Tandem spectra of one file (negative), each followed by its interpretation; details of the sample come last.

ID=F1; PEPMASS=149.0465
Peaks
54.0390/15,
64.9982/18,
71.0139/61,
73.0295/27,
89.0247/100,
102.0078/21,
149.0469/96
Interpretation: Mass differences fit C2H4O2 to 89.0247. By mass alone: 89.0247 C3H5O3-, 73.0295 C3H5O2-, 71.0139 C3H3O2-. Retention 672 s. Collision energy 53.

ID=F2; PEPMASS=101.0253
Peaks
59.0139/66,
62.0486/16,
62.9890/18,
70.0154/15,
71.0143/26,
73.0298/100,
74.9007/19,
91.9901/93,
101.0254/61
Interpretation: Mass differences fit CO to 73.0298, CH2O to 71.0143, C2H2O to 59.0139. By mass alone: 73.0298 C3H5O2-, 71.0143 C3H3O2-, 59.0139 C2H3O2-. Retention 735 s. Collision energy 53.

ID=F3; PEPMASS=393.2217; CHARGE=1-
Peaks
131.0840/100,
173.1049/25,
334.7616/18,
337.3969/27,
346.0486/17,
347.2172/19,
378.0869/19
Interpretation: Mass differences fit CH2O2 to 347.2172. By mass alone: 173.1049 C6H13N4O2-. Retention 989 s. Collision energy 53.

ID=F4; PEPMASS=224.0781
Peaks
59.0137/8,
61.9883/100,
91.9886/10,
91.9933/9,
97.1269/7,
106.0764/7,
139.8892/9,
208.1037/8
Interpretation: Ranked ion formulas (unconfirmed): C7H14NO7- (43% of fragment height). By mass alone: 59.0137 C2H3O2-. Retention 925 s. Collision energy 53.

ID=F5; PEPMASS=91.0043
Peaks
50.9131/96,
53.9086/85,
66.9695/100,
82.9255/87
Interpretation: Likely inorganic or metal-containing ion. Estimated probability 0.65. Retention 713 s. Collision energy 53.

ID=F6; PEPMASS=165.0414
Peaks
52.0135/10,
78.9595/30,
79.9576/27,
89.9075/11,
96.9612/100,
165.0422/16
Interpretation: Ion formula probably C6H5N4O2-. Another ion of the same compound would help confirm this. Much of the strong signal is not assigned to this ion. Retention 925 s. Collision energy 53.

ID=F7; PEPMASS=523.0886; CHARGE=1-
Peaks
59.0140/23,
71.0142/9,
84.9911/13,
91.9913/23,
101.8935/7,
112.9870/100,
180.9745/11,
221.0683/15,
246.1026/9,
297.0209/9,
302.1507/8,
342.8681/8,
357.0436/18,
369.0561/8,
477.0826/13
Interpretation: Mass differences fit CH2O2 to 477.0826. By mass alone: 71.0142 C3H3O2-, 59.0140 C2H3O2-. Retention 700 s. Collision energy 53.

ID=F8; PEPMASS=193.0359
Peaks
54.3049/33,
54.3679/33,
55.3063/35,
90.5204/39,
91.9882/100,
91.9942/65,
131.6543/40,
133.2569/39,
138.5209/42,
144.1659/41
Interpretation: Ion formula probably C7H5N4O3-. Another ion of the same compound would help confirm this. Much of the strong signal is not assigned to this ion. Retention 662 s. Collision energy 53.

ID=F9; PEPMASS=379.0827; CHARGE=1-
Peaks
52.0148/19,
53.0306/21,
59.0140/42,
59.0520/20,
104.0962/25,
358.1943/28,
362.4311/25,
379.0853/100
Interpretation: Ion formula probably C12H22ClO11-. The selected precursor is its M+2 isotope peak. Retention 666 s. Collision energy 53.

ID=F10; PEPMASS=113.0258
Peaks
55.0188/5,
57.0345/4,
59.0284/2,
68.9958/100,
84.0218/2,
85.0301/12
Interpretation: By mass alone: 85.0301 C4H5O2-. The spectrum may be mixed. Retention 636 s. Collision energy 53.

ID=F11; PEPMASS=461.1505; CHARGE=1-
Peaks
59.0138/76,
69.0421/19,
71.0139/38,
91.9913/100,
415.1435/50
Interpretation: By mass alone: 71.0139 C3H3O2-, 59.0138 C2H3O2-. Retention 733 s. Collision energy 53.

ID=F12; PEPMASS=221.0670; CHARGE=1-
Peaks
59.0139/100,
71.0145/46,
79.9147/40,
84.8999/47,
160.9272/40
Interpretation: Ion formula probably C8H13O7-. Estimated probability 0.60. Retention 704 s. Collision energy 53.
Assigned peaks: 59.0139: C2H3O2-; 71.0145: C3H3O2-

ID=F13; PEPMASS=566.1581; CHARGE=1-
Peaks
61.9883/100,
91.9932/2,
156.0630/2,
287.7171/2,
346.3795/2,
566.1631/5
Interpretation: Unassigned. Retention 771 s. Collision energy 53.

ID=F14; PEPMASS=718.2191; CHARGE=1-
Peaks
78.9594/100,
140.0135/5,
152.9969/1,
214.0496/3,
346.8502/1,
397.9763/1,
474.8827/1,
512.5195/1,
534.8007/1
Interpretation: No annotation. Retention 768 s. Collision energy 53.

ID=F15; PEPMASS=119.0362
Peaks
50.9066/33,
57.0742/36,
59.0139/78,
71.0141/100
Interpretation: Ion formula probably C5H3N4-. Much of the strong signal is not assigned to this ion. Retention 716 s. Collision energy 53.

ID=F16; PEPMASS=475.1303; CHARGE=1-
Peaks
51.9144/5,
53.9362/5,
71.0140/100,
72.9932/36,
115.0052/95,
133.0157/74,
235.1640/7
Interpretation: By mass alone: 72.9932 C2HO3-, 71.0140 C3H3O2-. Retention 665 s. Collision energy 53.

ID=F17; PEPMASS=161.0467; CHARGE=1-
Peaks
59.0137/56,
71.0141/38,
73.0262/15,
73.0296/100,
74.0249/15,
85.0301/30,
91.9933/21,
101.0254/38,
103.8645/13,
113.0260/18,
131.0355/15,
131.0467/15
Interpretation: Mass differences fit CH2O to 131.0355, C2H4O2 to 101.0254. By mass alone: 131.0355 C5H7O4-, 85.0301 C4H5O2-, 73.0296 C3H5O2-, 71.0141 C3H3O2-, 59.0137 C2H3O2-. Retention 819 s. Collision energy 53.

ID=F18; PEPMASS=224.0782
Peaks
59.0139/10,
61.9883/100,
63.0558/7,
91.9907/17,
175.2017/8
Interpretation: Ion formula probably C7H14NO7-. Estimated probability 0.72. Retention 832 s. Collision energy 53.
Assigned peaks: 59.0139: C2H3O2-

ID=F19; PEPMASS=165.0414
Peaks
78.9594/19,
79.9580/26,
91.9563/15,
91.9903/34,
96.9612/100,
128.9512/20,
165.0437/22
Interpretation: Ion formula probably C6H5N4O2-. The call may need more than this one scan. Much of the strong signal is not assigned to this ion. Retention 950 s. Collision energy 53.

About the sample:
Organism: Mus musculus
Acquired on: Thermo Q Exactive Orbitrap
Study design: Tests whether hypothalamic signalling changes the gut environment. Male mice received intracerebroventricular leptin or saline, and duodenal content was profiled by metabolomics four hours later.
Treatment: vehicle (saline)
Time: 4 h after injection
Material: duodenum intestinal content
This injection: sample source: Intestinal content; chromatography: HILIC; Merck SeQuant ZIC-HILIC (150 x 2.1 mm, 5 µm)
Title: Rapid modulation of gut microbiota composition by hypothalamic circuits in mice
